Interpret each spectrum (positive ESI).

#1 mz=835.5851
Very strong [50-100%]: 835.5847 [precursor]
Medium [4-15%]: 312.3007,311.2975 [C20H39O2+]
Weak [0-4%]: 833.6055,313.3041,133.0872 [C6H13O3+]
Tentatively CCCCCCCCCCCCCCCCCC(=O)OCCOCCOCCOCCOCCOCCOCCOCCOCCOCCOCCOCCO or a related isomer (C42H84O14, [M+Na]+). This ion alone may not settle the call. Retention time: 8.9 min.

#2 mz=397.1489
Very strong [50-100%]: 397.1493 [precursor]
Strong [15-50%]: 234.0891,235.0937 [C11H16NaO4+]
Medium [4-15%]: 167.0692,149.0589
Weak [0-4%]: 236.1021,105.0349 [C7H5O+],185.0411,168.0713,366.1314,225.1123
Tentatively Dihydrosyringin, COc1cc(CCCO)cc(OC)c1OC1OC(CO)C(O)C(O)C1O or a related isomer (C17H26O9, [M+Na]+). Class: Organooxygen compounds. Retention time: 2.5 min.
Possible structures for C17H26O9 [M+Na]+ (probability): Dihydrosyringin, COc1cc(CCCO)cc(OC)c1OC1OC(CO)C(O)C(O)C1O (51%); something else (49%)

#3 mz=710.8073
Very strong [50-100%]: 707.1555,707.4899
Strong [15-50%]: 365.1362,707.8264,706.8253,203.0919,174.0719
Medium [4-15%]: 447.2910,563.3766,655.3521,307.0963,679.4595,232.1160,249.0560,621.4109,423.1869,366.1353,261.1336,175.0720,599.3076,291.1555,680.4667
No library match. No confident formula. Retention time: 11.9 min.

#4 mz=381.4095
Very strong [50-100%]: 97.1018 [C7H13+],83.0876 [C6H11+]
Ion formula probably C26H53O+. A better scan would help confirm this. Retention time: 10.7 min.

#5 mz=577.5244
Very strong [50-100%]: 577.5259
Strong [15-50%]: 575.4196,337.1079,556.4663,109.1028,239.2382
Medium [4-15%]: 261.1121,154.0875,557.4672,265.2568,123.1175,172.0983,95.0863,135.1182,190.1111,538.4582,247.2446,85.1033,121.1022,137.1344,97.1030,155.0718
Ion formula probably C37H69O4+. Retention time: 8.9 min.

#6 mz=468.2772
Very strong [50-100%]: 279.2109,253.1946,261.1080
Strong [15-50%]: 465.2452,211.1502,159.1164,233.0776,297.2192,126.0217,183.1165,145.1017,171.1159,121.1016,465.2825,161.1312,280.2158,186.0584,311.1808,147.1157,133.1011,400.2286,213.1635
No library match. Formula candidates: C21H43NO8P+ (score 0.08, explains 92%). Retention time: 5.1 min.

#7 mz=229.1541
Very strong [50-100%]: 229.1537 [precursor],142.0851 [C7H12NO2+]
Strong [15-50%]: 149.0604
Medium [4-15%]: 167.0700,105.0317 [C2H5N2O3+],70.0675,114.0537 [C5H8NO2+],96.0817 [C6H10N+],170.0802 [C8H12NO3+],121.0622 [C3H9N2O3+],84.0454 [C4H6NO+],77.0394 [C6H5+],112.0385 [C5H6NO2+],114.0920 [C6H12NO+],123.0450 [C7H7O2+],140.0818,163.0271,86.0591 [C4H8NO+]
Weak [0-4%]: 116.0720 [C5H10NO2+],124.0737,81.0349 [C5H5O+],159.0473
The ion is C11H21N2O3+. A better scan would help confirm this. Retention time: 0.4 min.
Possible structures for C11H20N2O3 [M]+ (probability): Tmap, CC(C(=O)N1CCCC1C(=O)[O-])[N+](C)(C)C (30%); something else (70%)

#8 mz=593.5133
Very strong [50-100%]: 593.5160 [precursor]
Medium [4-15%]: 309.2801 [C20H37O2+],264.2708,313.2748 [C19H37O3+]
Weak [0-4%]: 591.4694,339.2893 [C21H39O3+],591.4252,310.2908,590.4270,109.1026 [C8H13+],282.2844,149.0984 [C10H13O+],167.1074 [C10H15O2+],265.2709,239.2390 [C16H31O+],71.0874 [C5H11+],590.4765
Ion formula probably C37H69O5+. Retention time: 9.7 min.

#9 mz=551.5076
Very strong [50-100%]: 551.5069 [precursor]
Strong [15-50%]: 549.4866,95.0861 [C7H11+],109.1020 [C8H13+],309.2805 [C20H37O2+],239.2357 [C16H31O+]
Medium [4-15%]: 123.1176 [C9H15+],548.4011,83.0874 [C6H11+],81.0715 [C6H9+],85.1035,262.2548,175.0672,549.3961,99.0815 [C6H11O+],97.1013 [C7H13+],264.2717,204.0898
Ion formula probably C35H67O4+. A better scan would help confirm this. Retention time: 9.7 min.

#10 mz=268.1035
Very strong [50-100%]: 136.0615
Strong [15-50%]: 152.0567 [C5H6N5O+]
Medium [4-15%]: 137.0463 [C5H5N4O+]
Weak [0-4%]: 119.0353
Likely Adenosine, Nc1ncnc2c1ncn2C1OC(CO)C(O)C1O (C10H13N5O4, [M+H]+). Retention time: 0.4 min.
Possible structures for C10H13N5O4 [M+H]+ (probability): Adenosine, Nc1ncnc2c1ncn2C1OC(CO)C(O)C1O (85%); something else (15%)

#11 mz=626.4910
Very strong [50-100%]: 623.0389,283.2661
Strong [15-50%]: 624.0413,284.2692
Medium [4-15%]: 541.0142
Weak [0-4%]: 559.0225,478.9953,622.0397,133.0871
The ion is C32H68NO10+. Some main peaks are unassigned, so the spectrum may be mixed. Retention time: 8.4 min.

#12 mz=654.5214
Very strong [50-100%]: 311.2972 [C20H39O2+]
Strong [15-50%]: 337.1074,312.3005
Medium [4-15%]: 338.1102,133.0873
[M+NH4]+ of C34H68O10; probably CCCCCCCCCCCCCCCCCC(=O)OCCOCCOCCOCCOCCOCCOCCOCCO or a near isomer. Class: Fatty Acyls. Retention time: 9.0 min.
Possible structures for C34H68O10 [M+NH4]+ (probability): CCCCCCCCCCCCCCCCCC(=O)OCCOCCOCCOCCOCCOCCOCCOCCO (71%); something else (29%)

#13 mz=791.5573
Very strong [50-100%]: 791.5574 [precursor]
Weak [0-4%]: 312.3006,311.2975 [C20H39O2+],789.5765,313.3022
Tentatively CCCCCCCCCCCCCCCCCC(=O)OCCOCCOCCOCCOCCOCCOCCOCCOCCOCCOCCO or a related isomer (C40H80O13, [M+Na]+). This ion alone may not settle the call. Retention time: 8.9 min.

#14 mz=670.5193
Very strong [50-100%]: 283.2664 [C18H35O2+]
Strong [15-50%]: 284.2694
Medium [4-15%]: 133.0868 [C6H13O3+]
Weak [0-4%]: 89.0625
[M+NH4]+ of C34H68O11; probably CCCCCCCCCCCCCCCC(=O)OCCOCCOCCOCCOCCOCCOCCOCCOCCO or a near isomer. Retention time: 8.4 min.
Possible structures for C34H68O11 [M+NH4]+ (probability): CCCCCCCCCCCCCCCC(=O)OCCOCCOCCOCCOCCOCCOCCOCCOCCO (71%); something else (29%)

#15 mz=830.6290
Very strong [50-100%]: 311.2977 [C20H39O2+]
Strong [15-50%]: 312.3001
Medium [4-15%]: 133.0875 [C6H13O3+],830.6255,177.1138 [C8H17O4+],89.0615 [C4H9O2+]
[M+NH4]+ of C42H84O14; probably CCCCCCCCCCCCCCCCCC(=O)OCCOCCOCCOCCOCCOCCOCCOCCOCCOCCOCCOCCO or a near isomer. Class: Fatty Acyls. Retention time: 8.9 min.
Possible structures for C42H84O14 [M+NH4]+ (probability): CCCCCCCCCCCCCCCCCC(=O)OCCOCCOCCOCCOCCOCCOCCOCCOCCOCCOCCOCCO (72%); something else (28%)

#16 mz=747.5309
Very strong [50-100%]: 747.5306 [precursor]
Weak [0-4%]: 312.3000,311.2979 [C20H39O2+],313.3026,745.5484,445.1869
Tentatively CCCCCCCCCCCCCCCCCC(=O)OCCOCCOCCOCCOCCOCCOCCOCCOCCOCCO or a related isomer (C38H76O12, [M+Na]+). Class: Fatty Acyls. This ion alone may not settle the call. Retention time: 8.9 min.

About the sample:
Sample origin: Homo sapiens
Instrument: maXis
Preparation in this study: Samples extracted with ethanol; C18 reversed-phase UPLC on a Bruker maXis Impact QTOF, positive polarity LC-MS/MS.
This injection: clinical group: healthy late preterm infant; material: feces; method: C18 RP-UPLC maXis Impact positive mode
